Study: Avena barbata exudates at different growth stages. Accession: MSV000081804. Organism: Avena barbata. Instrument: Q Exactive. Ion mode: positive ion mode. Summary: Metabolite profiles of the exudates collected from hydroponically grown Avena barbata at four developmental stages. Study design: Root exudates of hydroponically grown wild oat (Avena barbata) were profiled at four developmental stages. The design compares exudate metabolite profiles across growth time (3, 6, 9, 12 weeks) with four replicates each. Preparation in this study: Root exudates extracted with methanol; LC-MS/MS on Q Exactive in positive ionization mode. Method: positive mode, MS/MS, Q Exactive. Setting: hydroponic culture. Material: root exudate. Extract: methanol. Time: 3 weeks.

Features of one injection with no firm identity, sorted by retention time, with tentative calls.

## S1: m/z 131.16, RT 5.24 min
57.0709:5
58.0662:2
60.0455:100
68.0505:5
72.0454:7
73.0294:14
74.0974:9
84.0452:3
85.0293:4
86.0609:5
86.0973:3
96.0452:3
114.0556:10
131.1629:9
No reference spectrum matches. No confident formula.

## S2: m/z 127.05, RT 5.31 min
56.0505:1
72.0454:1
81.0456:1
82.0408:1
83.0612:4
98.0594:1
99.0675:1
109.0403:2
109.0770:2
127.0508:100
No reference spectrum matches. No confident formula. Low-mass fragments fit 109.0403 C5H5N2O+, 83.0612 C4H7N2+, 81.0456 C4H5N2+, 72.0454 C3H6NO+.

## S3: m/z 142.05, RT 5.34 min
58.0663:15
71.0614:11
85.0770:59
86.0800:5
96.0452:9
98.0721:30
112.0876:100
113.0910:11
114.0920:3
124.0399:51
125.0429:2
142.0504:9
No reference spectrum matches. No confident formula. Low-mass fragments fit 124.0399 C6H6NO2+, 96.0452 C5H6NO+.

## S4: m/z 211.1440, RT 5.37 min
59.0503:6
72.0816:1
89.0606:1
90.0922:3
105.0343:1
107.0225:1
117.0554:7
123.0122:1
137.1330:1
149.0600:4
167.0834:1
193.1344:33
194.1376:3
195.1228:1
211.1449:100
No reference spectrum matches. No confident formula. Low-mass fragments fit 90.0922 C4H12NO+.

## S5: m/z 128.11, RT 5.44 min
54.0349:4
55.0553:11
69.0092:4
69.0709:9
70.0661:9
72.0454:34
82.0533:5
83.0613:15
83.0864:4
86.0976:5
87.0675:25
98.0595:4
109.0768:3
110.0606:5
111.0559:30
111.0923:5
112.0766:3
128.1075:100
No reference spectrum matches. No confident formula. Low-mass fragments fit 69.0709 C5H9+.

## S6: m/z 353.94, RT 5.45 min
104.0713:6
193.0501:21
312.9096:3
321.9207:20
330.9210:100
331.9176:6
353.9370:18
Likely inorganic or metal-containing ion.

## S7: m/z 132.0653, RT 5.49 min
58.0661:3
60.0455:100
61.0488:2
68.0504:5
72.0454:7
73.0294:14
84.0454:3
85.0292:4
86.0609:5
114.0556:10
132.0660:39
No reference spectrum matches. No confident formula. Low-mass fragments fit 114.0556 C5H8NO2+, 86.0609 C4H8NO+, 73.0294 C3H5O2+, 72.0454 C3H6NO+.

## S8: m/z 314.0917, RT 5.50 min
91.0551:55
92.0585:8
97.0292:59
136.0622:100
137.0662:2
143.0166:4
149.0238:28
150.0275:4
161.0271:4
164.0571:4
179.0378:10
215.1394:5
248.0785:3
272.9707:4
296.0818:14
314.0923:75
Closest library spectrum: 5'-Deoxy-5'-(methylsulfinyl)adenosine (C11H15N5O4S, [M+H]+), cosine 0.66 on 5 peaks; too weak to name it. No confident formula. Low-mass fragments fit 136.0622 C5H6N5+, 97.0292 C5H5O2+, 91.0551 C7H7+.
